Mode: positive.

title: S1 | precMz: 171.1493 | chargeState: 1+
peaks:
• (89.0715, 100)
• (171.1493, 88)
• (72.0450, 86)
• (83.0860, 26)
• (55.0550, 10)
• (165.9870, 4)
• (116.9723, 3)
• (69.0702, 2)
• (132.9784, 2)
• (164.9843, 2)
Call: Likely formula C9H18N2O ([M+H]+, ion C9H19N2O+). RT = 0.8 min.
Peaks:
171.1493 C9H19N2O+ precursor
89.0715 C3H9N2O+
83.0860 C6H11+
72.0450 C3H6NO+
55.0550 C4H7+
Candidates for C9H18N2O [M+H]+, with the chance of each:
3-Cyclohexyl-1,1-dimethylurea, CN(C)C(=O)NC1CCCCC1, p=0.28
other, p=0.72

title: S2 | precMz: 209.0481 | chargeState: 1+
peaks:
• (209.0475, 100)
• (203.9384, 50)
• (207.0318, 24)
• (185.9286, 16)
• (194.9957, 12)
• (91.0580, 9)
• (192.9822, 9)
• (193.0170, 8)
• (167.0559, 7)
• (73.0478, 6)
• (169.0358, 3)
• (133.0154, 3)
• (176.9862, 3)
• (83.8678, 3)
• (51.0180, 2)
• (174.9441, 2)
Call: Likely siloxane background ion. This scan alone may not settle the call. RT = 0.7 min

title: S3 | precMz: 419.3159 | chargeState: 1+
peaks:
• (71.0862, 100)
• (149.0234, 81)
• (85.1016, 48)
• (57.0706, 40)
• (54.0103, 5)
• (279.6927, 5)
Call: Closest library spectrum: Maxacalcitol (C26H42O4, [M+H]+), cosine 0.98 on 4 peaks; too weak to name it. Candidate ion formulas, none certain: C26H43O4+ (77% of fragment height). If right, neutral C26H42O4, [M+H]+. If C26H43O4+: assigned ions: 149.0234 C8H5O3+, 85.1016 C6H13+, 71.0862 C5H11+, 57.0706 C4H9+. RT = 0.7 min

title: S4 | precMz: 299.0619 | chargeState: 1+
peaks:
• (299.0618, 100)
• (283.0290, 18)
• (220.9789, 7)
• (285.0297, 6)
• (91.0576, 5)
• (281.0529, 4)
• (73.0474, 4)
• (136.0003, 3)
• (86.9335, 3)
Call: Likely metal adduct ion. RT = 0.7 min

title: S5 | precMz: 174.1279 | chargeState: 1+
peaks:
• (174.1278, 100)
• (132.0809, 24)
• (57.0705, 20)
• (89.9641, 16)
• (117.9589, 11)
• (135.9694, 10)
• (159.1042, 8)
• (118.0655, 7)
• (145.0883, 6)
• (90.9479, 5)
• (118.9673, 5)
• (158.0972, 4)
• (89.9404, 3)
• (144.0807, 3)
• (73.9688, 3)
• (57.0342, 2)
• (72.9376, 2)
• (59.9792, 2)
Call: Tentatively 2,2,4-Trimethyl-1,2-dihydroquinoline, CC1=CC(C)(C)Nc2ccccc21 (C12H15N, [M+H]+). RT = 0.6 min.
Peaks:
174.1278 C12H16N+ precursor
159.1042 C11H13N+•
158.0972 C11H12N+
145.0883 C10H11N+•
144.0807 C10H10N+
132.0809 C9H10N+
118.0655 C8H8N+
57.0705 C4H9+
Candidates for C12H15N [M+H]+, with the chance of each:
2,2,4-Trimethyl-1,2-dihydroquinoline, CC1=CC(C)(C)Nc2ccccc21, p=0.65
3-tert-butyl-1H-indole, CC(C)(C)c1c[nH]c2ccccc12, p=0.06
2-tert-butyl-3H-indole, CC(C)(C)C1=Nc2ccccc2C1, p=0.04
other, p=0.25

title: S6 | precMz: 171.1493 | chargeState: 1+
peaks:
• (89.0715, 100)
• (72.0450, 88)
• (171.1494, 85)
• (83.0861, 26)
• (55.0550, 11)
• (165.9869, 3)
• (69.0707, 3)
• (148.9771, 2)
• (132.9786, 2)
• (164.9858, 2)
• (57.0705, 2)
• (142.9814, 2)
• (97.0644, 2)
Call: Likely formula C9H18N2O ([M+H]+, ion C9H19N2O+). RT = 0.7 min.
Peaks:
171.1494 C9H19N2O+ precursor
89.0715 C3H9N2O+
83.0861 C6H11+
72.0450 C3H6NO+
55.0550 C4H7+
Candidates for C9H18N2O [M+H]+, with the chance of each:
3-Cyclohexyl-1,1-dimethylurea, CN(C)C(=O)NC1CCCCC1, p=0.28
other, p=0.72

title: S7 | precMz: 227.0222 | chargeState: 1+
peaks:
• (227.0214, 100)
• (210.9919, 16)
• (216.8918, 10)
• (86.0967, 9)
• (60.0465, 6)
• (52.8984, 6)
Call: Likely inorganic or metal-containing ion. This scan alone may not settle the call. RT = 0.8 min

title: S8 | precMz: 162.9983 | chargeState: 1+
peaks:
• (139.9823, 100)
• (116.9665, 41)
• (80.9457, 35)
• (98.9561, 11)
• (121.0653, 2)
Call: Likely inorganic or metal-containing ion. RT = 0.6 min

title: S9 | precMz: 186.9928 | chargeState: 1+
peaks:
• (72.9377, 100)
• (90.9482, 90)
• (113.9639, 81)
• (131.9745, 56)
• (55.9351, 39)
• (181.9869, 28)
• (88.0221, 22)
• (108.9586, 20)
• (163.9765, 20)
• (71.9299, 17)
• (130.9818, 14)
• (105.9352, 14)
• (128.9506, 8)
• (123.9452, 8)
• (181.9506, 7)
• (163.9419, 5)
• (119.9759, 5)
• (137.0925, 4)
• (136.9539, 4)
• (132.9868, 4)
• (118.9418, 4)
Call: Likely inorganic or metal-containing ion. RT = 0.7 min

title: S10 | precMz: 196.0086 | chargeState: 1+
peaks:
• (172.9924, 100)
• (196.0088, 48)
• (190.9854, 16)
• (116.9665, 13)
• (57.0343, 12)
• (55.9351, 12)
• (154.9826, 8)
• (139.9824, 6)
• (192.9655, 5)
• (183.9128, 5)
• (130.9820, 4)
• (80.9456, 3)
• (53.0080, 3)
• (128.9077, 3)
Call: Likely inorganic or metal-containing ion. RT = 0.7 min

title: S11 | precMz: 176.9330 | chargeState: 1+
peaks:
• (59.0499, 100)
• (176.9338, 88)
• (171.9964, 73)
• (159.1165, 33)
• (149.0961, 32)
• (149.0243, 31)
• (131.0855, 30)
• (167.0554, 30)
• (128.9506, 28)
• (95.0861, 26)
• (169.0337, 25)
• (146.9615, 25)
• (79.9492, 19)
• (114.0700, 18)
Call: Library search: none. No confident formula. RT = 0.6 min

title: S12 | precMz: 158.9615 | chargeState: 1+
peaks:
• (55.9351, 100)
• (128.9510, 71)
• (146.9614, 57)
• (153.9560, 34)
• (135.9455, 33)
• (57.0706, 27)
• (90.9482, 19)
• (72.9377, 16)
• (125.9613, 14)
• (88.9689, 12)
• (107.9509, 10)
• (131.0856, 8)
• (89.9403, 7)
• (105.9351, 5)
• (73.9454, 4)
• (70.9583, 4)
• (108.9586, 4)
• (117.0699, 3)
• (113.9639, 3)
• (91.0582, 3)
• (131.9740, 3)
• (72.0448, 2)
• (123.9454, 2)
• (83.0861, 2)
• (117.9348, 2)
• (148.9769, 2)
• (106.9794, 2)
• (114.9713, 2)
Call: Likely inorganic or metal-containing ion. RT = 0.7 min

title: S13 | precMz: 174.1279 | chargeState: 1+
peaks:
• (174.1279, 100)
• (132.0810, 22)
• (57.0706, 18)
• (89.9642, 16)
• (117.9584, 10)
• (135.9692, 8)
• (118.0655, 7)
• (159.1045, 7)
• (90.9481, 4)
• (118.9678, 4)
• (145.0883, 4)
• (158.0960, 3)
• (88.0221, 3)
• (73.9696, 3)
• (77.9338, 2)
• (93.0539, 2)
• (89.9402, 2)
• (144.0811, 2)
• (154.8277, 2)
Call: Tentatively 2,2,4-Trimethyl-1,2-dihydroquinoline, CC1=CC(C)(C)Nc2ccccc21 (C12H15N, [M+H]+). RT = 0.7 min.
Peaks:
174.1279 C12H16N+ precursor
159.1045 C11H13N+•
158.0960 C11H12N+
145.0883 C10H11N+•
144.0811 C10H10N+
132.0810 C9H10N+
118.0655 C8H8N+
57.0706 C4H9+
Candidates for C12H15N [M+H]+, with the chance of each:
2,2,4-Trimethyl-1,2-dihydroquinoline, CC1=CC(C)(C)Nc2ccccc21, p=0.65
3-tert-butyl-1H-indole, CC(C)(C)c1c[nH]c2ccccc12, p=0.06
2-tert-butyl-3H-indole, CC(C)(C)C1=Nc2ccccc2C1, p=0.04
other, p=0.25

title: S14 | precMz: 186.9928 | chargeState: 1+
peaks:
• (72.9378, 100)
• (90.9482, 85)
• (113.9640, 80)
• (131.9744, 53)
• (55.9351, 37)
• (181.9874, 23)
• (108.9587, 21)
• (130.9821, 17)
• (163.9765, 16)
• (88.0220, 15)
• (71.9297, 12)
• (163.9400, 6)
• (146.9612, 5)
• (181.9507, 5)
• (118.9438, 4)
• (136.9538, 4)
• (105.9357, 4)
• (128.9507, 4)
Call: Likely inorganic or metal-containing ion. RT = 0.7 min

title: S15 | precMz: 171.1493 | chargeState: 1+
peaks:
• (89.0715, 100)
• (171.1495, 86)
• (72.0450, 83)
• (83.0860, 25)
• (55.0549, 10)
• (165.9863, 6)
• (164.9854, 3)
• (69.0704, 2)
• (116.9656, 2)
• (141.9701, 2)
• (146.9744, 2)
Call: Likely formula C9H18N2O ([M+H]+, ion C9H19N2O+). RT = 0.6 min.
Peaks:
171.1495 C9H19N2O+ precursor
89.0715 C3H9N2O+
83.0860 C6H11+
72.0450 C3H6NO+
55.0549 C4H7+
Candidates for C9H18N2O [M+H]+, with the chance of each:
3-Cyclohexyl-1,1-dimethylurea, CN(C)C(=O)NC1CCCCC1, p=0.28
other, p=0.72

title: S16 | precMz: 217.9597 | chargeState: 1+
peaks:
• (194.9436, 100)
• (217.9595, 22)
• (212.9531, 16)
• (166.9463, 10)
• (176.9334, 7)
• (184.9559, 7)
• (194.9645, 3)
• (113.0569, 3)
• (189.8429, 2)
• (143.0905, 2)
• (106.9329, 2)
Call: Likely inorganic or metal-containing ion. RT = 0.7 min

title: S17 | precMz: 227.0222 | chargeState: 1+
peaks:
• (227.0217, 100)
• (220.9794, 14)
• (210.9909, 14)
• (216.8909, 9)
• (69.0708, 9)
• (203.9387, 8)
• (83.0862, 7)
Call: Likely inorganic or metal-containing ion. This scan alone may not settle the call. RT = 0.6 min

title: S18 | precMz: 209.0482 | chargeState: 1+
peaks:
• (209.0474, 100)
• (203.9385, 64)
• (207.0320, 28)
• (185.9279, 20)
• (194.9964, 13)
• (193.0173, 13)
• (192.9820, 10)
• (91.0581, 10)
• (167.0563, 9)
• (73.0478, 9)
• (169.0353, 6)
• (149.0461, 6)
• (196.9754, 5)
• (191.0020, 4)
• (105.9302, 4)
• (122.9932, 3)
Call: Likely siloxane background ion. This scan alone may not settle the call. RT = 0.7 min

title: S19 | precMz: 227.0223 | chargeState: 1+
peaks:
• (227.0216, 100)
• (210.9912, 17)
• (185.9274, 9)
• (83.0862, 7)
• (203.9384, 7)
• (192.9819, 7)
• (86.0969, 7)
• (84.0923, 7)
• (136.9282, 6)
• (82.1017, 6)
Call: Likely inorganic or metal-containing ion. This scan alone may not settle the call. RT = 0.7 min

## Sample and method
Organism: Trichormus variabilis ATCC 29413
Acquired on: Q Exactive HF
Method: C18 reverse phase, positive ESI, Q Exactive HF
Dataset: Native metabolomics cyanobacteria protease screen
Keywords: Native metabolomics, Cyanobacteria, Protease, Inhibitor
